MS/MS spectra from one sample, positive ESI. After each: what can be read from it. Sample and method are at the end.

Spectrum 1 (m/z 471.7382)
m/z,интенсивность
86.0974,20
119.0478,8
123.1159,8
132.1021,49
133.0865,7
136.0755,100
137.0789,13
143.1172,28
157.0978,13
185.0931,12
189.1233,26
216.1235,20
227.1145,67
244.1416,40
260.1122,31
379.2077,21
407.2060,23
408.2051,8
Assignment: By mass alone: 157.0978 C7H13N2O2+, 133.0865 C6H13O3+, 132.1021 C6H14NO2+. Eluted at 3.6 min.

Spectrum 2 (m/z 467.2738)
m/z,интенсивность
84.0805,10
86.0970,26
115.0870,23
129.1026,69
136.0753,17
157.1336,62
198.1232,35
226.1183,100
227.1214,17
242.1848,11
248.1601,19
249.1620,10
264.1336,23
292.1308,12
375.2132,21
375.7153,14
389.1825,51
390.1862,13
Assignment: By mass alone: 157.1336 C8H17N2O+, 129.1026 C6H13N2O+, 115.0870 C5H11N2O+, 86.0970 C5H12N+, 84.0805 C5H10N+. Eluted at 3.7 min.

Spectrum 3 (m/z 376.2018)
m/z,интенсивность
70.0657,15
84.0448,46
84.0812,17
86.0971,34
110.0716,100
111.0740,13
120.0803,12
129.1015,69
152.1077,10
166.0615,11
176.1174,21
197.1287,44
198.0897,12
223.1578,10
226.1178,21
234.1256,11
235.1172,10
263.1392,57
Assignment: By mass alone: 152.1077 C9H14NO+, 110.0716 C5H8N3+, 86.0971 C5H12N+, 84.0812 C5H10N+, 84.0448 C4H6NO+, 70.0657 C4H8N+. Eluted at 3.7 min.

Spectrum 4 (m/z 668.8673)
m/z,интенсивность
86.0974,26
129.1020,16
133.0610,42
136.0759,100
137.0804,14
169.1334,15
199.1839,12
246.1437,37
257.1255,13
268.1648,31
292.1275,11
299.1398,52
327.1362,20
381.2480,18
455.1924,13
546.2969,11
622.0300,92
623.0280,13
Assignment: By mass alone: 136.0759 C8H10NO+. Eluted at 3.7 min.

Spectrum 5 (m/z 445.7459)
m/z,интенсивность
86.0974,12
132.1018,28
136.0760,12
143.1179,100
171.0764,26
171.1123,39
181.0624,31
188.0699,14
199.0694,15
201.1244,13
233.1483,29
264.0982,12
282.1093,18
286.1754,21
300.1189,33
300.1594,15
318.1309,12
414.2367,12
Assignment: By mass alone: 171.0764 C7H11N2O3+, 143.1179 C7H15N2O+, 136.0760 C8H10NO+, 132.1018 C6H14NO2+. Eluted at 3.7 min.

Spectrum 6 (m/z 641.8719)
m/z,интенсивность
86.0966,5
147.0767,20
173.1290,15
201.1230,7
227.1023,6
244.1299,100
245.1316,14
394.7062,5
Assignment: By mass alone: 173.1290 C8H17N2O2+, 147.0767 C5H11N2O3+. Eluted at 3.7 min.

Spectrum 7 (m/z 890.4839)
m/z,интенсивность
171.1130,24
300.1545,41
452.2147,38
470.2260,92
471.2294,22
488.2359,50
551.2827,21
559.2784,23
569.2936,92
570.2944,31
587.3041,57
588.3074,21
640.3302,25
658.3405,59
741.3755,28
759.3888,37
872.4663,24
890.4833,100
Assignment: By mass alone: 171.1130 C8H15N2O2+. Eluted at 3.7 min.

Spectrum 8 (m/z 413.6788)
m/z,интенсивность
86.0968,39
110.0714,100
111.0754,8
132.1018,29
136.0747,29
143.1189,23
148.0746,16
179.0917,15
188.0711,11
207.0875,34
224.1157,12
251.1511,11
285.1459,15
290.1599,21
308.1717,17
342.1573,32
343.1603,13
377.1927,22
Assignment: By mass alone: 132.1018 C6H14NO2+, 110.0714 C5H8N3+, 86.0968 C5H12N+. Eluted at 3.7 min.

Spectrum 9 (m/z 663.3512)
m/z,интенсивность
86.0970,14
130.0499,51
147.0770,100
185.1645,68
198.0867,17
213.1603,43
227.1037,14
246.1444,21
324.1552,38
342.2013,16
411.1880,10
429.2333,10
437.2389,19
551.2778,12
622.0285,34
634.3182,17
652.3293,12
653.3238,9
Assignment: By mass alone: 147.0770 C5H11N2O3+, 130.0499 C5H8NO3+, 86.0970 C5H12N+. Eluted at 3.7 min.

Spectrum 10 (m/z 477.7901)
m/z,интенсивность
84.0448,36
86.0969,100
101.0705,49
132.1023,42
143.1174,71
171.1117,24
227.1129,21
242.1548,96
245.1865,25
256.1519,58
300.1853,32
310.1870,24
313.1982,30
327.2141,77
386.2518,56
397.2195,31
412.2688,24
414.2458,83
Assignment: By mass alone: 132.1023 C6H14NO2+, 101.0705 C4H9N2O+, 86.0969 C5H12N+, 84.0448 C4H6NO+. Eluted at 3.8 min.

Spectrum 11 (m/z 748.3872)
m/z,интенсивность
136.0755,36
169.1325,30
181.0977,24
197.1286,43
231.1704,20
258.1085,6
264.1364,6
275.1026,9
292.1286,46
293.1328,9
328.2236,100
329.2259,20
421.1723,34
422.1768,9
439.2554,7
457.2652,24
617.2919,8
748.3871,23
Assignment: Tentatively CC(C)CC(NC(=O)C(NC(=O)C1CCCN1C(=O)C(CCC(=O)O)NC(=O)C(CCC(N)=O)NC(=O)C(N)Cc1ccc(O)cc1)C(C)C)C(=O)O or a related isomer (C35H53N7O11, [M+H]+). Likely class: Carboxylic acids and derivatives. Estimated probability 0.52. Eluted at 3.8 min.
Ranked candidates for C35H53N7O11 [M+H]+: CC(C)CC(NC(=O)C(NC(=O)C1CCCN1C(=O)C(CCC(=O)O)NC(=O)C(CCC(N)=O)NC(=O)C(N)Cc1ccc(O)cc1)C(C)C)C(=O)O (52%); other (48%)
Annotated peaks: 136.0755 = C8H10NO+; 181.0977 = C9H13N2O2+; 197.1286 = C10H17N2O2+; 231.1704 = C11H23N2O3+; 258.1085 = C10H16N3O5+; 275.1026 = C14H15N2O4+; 328.2236 = C16H30N3O4+; 617.2919 = C29H41N6O9+; 748.3871 = C35H54N7O11+ (precursor)

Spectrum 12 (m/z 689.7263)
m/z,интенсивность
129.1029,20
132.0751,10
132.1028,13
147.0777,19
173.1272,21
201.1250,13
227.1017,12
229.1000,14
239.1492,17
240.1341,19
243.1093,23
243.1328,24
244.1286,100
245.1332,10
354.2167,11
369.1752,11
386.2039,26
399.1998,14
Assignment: By mass alone: 129.1029 C6H13N2O+. Eluted at 3.8 min.

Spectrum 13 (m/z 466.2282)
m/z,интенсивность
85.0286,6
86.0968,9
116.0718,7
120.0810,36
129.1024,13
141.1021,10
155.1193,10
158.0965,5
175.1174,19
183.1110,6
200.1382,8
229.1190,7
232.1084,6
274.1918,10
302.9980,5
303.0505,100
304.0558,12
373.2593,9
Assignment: By mass alone: 141.1021 C7H13N2O+, 129.1024 C6H13N2O+, 120.0810 C8H10N+, 86.0968 C5H12N+, 85.0286 C4H5O2+. Eluted at 3.8 min.

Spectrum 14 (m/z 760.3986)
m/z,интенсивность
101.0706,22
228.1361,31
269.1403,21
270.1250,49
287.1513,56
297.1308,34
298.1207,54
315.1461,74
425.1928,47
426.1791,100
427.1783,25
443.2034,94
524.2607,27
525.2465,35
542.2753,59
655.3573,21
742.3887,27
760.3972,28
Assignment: Mass differences fit H2O to 742.3887. By mass alone: 101.0706 C4H9N2O+. Eluted at 3.9 min.

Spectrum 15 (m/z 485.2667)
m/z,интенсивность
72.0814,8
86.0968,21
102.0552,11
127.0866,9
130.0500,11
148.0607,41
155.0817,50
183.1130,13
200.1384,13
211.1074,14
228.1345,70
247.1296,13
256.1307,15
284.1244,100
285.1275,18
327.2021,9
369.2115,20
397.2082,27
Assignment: By mass alone: 155.0817 C7H11N2O2+, 148.0607 C5H10NO4+, 130.0500 C5H8NO3+, 127.0866 C6H11N2O+, 102.0552 C4H8NO2+, 86.0968 C5H12N+, 72.0814 C4H10N+. Eluted at 4.0 min.

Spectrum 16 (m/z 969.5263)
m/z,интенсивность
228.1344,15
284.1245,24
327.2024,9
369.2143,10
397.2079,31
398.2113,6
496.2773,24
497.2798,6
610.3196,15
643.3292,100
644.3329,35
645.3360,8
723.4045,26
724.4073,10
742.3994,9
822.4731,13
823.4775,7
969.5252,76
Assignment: Tentatively CCC(C)C(NC(=O)C(CCC(=O)O)NC(=O)CNC(=O)C1CCCN1C(=O)C(NC(=O)C(CC(N)=O)NC(=O)C(N)CC(C)C)C(C)C)C(=O)NC(C(=O)NC(CCC(=O)O)C(=O)O)C(C)C or a related isomer (C43H72N10O15, [M+H]+). Estimated probability 0.51. Eluted at 4.0 min.
Annotated peaks: 228.1344 = C10H18N3O3+; 284.1245 = C12H18N3O5+; 969.5252 = C43H73N10O15+ (precursor)

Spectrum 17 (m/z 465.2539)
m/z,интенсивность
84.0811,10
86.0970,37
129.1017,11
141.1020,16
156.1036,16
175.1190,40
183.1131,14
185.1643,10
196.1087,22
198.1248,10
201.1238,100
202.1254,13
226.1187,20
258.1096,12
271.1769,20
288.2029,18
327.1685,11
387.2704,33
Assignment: By mass alone: 86.0970 C5H12N+, 84.0811 C5H10N+. Eluted at 4.0 min.

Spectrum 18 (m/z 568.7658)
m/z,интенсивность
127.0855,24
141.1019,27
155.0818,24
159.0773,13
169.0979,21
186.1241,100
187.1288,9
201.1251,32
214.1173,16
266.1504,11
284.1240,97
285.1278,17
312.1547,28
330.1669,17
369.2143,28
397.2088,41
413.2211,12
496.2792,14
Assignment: By mass alone: 169.0979 C8H13N2O2+, 159.0773 C6H11N2O3+, 155.0818 C7H11N2O2+. Eluted at 4.0 min.

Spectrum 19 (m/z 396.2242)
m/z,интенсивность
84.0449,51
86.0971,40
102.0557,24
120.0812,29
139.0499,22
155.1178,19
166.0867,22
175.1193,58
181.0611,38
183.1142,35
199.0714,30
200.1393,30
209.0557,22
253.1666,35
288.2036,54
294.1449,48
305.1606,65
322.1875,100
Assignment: Mass differences fit C3H9NO2 to 305.1606. By mass alone: 166.0867 C9H12NO2+, 155.1178 C8H15N2O+, 139.0499 C6H7N2O2+, 120.0812 C8H10N+, 102.0557 C4H8NO2+, 86.0971 C5H12N+, 84.0449 C4H6NO+. Formula candidates: C18H30N5O5+ 0.17. Eluted at 4.1 min.

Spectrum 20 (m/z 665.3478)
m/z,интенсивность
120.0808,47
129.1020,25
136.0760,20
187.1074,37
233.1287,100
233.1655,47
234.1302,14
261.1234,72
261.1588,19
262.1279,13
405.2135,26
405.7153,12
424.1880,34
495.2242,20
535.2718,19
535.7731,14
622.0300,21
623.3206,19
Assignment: By mass alone: 136.0760 C8H10NO+, 120.0808 C8H10N+. Eluted at 4.1 min.

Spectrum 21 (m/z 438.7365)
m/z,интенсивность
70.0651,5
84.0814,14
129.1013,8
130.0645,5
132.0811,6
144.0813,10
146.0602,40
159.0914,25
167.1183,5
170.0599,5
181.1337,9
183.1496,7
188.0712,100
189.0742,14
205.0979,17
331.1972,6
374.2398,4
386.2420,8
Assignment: By mass alone: 159.0914 C10H11N2+, 144.0813 C10H10N+, 132.0811 C9H10N+, 84.0814 C5H10N+. Eluted at 4.1 min.

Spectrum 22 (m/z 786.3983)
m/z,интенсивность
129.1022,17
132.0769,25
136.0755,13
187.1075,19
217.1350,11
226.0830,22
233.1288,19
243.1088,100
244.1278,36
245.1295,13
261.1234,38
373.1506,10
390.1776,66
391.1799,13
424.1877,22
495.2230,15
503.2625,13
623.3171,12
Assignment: By mass alone: 136.0755 C8H10NO+, 129.1022 C6H13N2O+. Eluted at 4.1 min.

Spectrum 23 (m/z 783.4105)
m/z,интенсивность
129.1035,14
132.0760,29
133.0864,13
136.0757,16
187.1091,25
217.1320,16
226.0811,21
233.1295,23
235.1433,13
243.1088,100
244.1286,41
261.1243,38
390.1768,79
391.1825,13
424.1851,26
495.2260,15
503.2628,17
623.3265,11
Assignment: By mass alone: 136.0757 C8H10NO+, 133.0864 C6H13O3+. Eluted at 4.2 min.

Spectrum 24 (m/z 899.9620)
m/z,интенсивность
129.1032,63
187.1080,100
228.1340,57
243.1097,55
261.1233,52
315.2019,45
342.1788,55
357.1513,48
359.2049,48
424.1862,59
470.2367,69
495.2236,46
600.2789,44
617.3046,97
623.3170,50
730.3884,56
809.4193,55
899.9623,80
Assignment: No annotation. Eluted at 4.2 min.

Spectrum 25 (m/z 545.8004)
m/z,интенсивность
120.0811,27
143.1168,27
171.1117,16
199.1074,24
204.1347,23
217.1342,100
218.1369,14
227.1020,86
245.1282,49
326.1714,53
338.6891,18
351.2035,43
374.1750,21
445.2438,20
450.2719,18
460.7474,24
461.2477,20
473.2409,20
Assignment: By mass alone: 120.0811 C8H10N+. Eluted at 4.2 min.

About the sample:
Source given for the study: food fermentation metagenome
MS platform: maXis
Preparation in this study: Standard ethanol extraction; C18 reversed-phase UHPLC, Bruker maXis Impact, positive polarity data-dependent LC-MS/MS.
This injection: material: Yogurt_fruit_variety_whole_milk; extract: ethanol; method: maXis Impact, C18 RP-UHPLC, positive mode LC-MS/MS; dose: 14 uL injection; food description: blueberry yogurt (GMO free Yoplait)
Data set: GFOP - Food - Plate4 fermented
